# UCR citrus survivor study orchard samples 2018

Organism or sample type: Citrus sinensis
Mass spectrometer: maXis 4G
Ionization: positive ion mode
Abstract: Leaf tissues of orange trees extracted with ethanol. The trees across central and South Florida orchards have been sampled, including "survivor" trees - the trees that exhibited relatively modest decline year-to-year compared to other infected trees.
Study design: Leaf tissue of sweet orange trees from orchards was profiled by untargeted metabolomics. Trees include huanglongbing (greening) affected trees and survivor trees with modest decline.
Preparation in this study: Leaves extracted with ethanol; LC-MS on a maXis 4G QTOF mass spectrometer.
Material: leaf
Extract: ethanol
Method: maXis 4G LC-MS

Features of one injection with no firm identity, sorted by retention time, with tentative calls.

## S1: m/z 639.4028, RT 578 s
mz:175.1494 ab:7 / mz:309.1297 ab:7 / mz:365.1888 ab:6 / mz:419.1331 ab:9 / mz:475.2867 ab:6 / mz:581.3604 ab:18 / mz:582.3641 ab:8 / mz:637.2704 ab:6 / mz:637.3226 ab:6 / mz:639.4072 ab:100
Unassigned.

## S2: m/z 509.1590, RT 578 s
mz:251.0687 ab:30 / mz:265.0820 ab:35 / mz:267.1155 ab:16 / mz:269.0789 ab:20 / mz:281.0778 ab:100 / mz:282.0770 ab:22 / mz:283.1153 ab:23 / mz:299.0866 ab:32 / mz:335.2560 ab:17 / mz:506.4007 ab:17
Tentative composition C29H26NaO7+. A better scan would help confirm this.

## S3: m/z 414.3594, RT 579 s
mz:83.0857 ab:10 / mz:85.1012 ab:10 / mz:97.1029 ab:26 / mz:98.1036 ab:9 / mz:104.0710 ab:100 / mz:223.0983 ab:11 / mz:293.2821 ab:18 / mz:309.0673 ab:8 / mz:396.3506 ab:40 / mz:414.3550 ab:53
Ion formula C24H48NO4+; adduct and structure open. A better scan would help confirm this.
Peaks:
414.3550: C24H48NO4+ precursor
104.0710: C4H10NO2+
85.1012: C6H13+
83.0857: C6H11+

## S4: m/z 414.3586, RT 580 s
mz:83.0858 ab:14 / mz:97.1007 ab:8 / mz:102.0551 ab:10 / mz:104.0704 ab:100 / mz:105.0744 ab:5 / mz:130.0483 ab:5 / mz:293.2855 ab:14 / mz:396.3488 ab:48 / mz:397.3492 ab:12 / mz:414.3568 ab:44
Tentative composition C24H48NO4+. A better scan would help confirm this.
Peaks:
414.3568: C24H48NO4+ precursor
104.0704: C4H10NO2+
102.0551: C4H8NO2+
97.1007: C7H13+
83.0858: C6H11+

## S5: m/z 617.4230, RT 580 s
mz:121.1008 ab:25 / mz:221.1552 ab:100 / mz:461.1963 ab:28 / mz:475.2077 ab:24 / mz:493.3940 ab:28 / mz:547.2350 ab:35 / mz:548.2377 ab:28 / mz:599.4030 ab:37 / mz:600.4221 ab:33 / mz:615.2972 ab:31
Tentative composition C40H57O5+. A better scan would help confirm this. Much of the strong signal is not assigned to this ion.

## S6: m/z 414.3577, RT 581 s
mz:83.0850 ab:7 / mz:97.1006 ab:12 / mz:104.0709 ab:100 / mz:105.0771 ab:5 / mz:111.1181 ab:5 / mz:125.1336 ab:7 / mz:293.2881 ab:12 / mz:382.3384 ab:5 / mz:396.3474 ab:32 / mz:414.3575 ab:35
Tentative composition C24H48NO4+. A better scan would help confirm this.
Peaks:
414.3575: C24H48NO4+ precursor
396.3474: C24H46NO3+ loss of H2O
104.0709: C4H10NO2+
97.1006: C7H13+
83.0850: C6H11+

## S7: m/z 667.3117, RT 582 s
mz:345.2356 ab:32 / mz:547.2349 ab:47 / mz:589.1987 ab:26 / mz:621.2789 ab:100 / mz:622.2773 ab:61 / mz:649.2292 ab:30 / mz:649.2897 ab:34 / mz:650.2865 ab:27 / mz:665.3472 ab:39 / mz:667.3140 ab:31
Tentative composition C38H43N4O7+. A better scan would help confirm this.

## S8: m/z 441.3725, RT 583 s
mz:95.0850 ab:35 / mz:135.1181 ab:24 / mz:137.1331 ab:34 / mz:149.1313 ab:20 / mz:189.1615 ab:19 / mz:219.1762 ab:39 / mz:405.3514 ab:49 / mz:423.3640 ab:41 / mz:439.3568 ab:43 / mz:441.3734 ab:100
Ion formula C30H49O2+; adduct and structure open. A better scan would help confirm this.

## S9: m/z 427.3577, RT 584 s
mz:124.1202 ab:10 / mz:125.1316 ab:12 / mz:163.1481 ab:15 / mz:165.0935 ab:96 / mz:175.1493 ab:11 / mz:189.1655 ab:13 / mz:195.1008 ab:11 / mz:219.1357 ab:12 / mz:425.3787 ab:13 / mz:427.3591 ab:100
Tentative composition C29H47O2+.

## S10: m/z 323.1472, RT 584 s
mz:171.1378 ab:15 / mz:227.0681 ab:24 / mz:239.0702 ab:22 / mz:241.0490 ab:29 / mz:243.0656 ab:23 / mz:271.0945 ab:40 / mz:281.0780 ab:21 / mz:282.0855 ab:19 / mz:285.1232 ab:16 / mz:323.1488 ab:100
Low-mass fragments fit 171.1378 C10H19O2+.

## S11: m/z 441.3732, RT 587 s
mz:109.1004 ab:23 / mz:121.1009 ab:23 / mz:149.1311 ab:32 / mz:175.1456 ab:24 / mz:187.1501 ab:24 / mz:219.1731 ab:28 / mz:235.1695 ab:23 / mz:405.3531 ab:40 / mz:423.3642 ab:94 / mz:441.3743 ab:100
Ion formula C30H49O2+; adduct and structure open.

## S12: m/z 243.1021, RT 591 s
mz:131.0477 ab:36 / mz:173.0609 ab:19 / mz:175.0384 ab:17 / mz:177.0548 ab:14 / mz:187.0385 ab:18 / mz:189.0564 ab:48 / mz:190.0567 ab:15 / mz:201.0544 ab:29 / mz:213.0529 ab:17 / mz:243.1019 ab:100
Ion formula C15H15O3+; adduct and structure open. A better scan would help confirm this.

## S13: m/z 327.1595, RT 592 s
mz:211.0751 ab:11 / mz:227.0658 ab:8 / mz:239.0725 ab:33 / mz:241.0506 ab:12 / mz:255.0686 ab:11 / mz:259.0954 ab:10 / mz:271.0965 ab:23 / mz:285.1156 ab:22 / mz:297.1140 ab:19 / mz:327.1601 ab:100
Ion formula C20H23O4+; adduct and structure open. A better scan would help confirm this.

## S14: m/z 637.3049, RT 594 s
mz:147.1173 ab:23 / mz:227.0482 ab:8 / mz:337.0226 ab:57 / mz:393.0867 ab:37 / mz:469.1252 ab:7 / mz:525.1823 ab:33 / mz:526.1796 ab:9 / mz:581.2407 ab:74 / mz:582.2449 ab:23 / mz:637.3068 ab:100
Tentative composition C33H51O8P2+.
Peaks:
637.3068: C33H51O8P2+ precursor
581.2407: C29H43O8P2+ loss of C4H8
393.0867: C15H23O8P2+
337.0226: C11H15O8P2+
147.1173: C11H15+

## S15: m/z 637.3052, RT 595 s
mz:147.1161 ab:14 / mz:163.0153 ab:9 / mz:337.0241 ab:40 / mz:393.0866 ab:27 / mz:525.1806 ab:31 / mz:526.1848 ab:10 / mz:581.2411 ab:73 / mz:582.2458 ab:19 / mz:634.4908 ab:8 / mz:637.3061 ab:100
Tentative composition C33H51O8P2+.
Peaks:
637.3061: C33H51O8P2+ precursor
581.2411: C29H43O8P2+ loss of C4H8
525.1806: C25H35O8P2+
393.0866: C15H23O8P2+
163.0153: C5H8O4P+
147.1161: C11H15+

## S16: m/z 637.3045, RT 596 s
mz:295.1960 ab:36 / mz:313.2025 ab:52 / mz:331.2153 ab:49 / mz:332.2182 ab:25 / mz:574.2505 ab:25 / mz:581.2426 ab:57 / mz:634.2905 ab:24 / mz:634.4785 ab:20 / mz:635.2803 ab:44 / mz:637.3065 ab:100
Precursor loses C4H8 to 581.2426.

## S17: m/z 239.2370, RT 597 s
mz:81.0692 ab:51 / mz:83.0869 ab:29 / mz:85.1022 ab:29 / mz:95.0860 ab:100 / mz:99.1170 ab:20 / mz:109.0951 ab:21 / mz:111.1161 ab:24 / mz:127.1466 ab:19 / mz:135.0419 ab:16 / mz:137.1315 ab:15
Likely formula C16H30O ([M+H]+, ion C16H31O+).
Peaks:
137.1315: C10H17+
111.1161: C8H15+
99.1170: C7H15+
95.0860: C7H11+
81.0692: C6H9+

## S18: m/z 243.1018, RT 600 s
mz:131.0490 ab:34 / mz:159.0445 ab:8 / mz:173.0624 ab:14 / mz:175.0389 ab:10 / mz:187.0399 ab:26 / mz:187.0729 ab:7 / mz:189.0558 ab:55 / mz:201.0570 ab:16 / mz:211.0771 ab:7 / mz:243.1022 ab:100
Ion formula C15H15O3+; adduct and structure open. A better scan would help confirm this.

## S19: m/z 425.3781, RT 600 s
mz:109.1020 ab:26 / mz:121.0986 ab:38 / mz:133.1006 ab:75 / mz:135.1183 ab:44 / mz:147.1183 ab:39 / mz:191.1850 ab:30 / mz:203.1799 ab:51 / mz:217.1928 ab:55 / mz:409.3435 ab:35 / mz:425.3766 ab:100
Ion formula C30H49O+; adduct and structure open. Much of the strong signal is not assigned to this ion.

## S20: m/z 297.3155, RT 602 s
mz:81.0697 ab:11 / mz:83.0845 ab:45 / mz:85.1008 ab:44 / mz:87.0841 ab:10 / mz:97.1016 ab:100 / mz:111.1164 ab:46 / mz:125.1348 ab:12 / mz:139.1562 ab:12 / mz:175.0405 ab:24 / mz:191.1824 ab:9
[M+H]+ of C20H40O; a weak lead is phytol, CC(=CCO)CCCC(C)CCCC(C)CCCC(C)C or something close to it.
Peaks:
111.1164: C8H15+
97.1016: C7H13+
85.1008: C6H13+
83.0845: C6H11+
81.0697: C6H9+
Chance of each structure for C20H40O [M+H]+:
35% phytol, CC(=CCO)CCCC(C)CCCC(C)CCCC(C)C
10% 3,7,11,15-tetramethylhexadec-1-en-1-ol, CC(C)CCCC(C)CCCC(C)CCCC(C)C=CO
9% 3,7,11,15-tetramethylhexadec-3-en-1-ol, CC(=CCCC(C)CCCC(C)CCCC(C)C)CCO
46% not listed

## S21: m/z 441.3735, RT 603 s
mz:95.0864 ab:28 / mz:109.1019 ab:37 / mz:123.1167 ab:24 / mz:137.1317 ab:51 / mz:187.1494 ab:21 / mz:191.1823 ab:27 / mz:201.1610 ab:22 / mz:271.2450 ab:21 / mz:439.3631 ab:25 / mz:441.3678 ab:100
Low-mass fragments fit 137.1317 C10H17+, 123.1167 C9H15+.

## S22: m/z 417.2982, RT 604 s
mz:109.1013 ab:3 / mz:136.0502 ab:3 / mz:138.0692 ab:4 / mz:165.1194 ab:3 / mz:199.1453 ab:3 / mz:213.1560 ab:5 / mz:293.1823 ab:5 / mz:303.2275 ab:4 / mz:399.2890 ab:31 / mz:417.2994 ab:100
Tentative composition C24H42NaO4+. A better scan would help confirm this.

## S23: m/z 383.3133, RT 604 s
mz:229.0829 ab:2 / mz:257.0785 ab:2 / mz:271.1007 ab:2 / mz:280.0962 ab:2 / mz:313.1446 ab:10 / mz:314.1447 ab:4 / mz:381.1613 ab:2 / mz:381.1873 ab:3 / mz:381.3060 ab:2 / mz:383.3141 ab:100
Unknown.

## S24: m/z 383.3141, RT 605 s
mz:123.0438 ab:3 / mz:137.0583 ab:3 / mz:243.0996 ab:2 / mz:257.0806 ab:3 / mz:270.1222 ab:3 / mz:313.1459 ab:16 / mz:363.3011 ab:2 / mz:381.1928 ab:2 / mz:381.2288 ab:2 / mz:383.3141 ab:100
Low-mass fragments fit 123.0438 C7H7O2+.

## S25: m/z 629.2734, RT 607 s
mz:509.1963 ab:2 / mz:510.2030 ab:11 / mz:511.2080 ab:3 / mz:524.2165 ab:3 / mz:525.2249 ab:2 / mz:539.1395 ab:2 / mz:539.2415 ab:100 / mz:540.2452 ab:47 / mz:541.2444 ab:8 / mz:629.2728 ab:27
Likely formula C36H38N4O5 ([M+Na]+, ion C36H38N4NaO5+).

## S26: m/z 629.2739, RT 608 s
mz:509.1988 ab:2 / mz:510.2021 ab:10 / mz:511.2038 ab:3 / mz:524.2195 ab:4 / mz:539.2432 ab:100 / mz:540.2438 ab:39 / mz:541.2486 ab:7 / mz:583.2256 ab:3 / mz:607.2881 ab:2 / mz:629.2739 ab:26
Likely formula C36H38N4O5 ([M+Na]+, ion C36H38N4NaO5+).

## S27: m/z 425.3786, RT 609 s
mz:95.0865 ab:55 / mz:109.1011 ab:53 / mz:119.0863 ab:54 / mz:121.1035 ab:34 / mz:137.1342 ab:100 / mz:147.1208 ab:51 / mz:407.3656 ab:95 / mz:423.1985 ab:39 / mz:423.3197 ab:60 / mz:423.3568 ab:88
Low-mass fragments fit 109.1011 C8H13+.

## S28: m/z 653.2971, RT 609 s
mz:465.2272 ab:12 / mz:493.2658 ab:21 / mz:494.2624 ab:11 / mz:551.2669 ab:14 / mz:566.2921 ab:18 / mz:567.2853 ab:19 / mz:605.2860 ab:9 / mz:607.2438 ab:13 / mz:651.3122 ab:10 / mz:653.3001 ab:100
Tentative composition C37H41N4O7+. Another ion of the same compound would help confirm this.
Peaks:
653.3001: C37H41N4O7+ precursor
607.2438: C36H35N2O7+ loss of CH6N2
567.2853: C35H39N2O5+ loss of C2H2N2O2
566.2921: C36H40NO5+ loss of CHN3O2
551.2669: C33H35N4O4+
494.2624: C28H36N3O5+

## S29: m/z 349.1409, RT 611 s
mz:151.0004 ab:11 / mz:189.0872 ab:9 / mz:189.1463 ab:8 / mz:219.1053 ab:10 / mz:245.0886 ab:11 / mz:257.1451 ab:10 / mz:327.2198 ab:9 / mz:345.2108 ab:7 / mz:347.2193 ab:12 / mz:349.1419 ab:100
Tentative composition C20H22NaO4+. A better scan would help confirm this.

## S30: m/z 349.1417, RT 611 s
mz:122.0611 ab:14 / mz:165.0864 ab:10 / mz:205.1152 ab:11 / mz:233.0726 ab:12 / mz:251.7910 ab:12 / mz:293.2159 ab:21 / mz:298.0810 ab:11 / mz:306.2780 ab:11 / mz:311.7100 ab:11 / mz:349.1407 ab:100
Tentative composition C20H22NaO4+. A better scan would help confirm this.
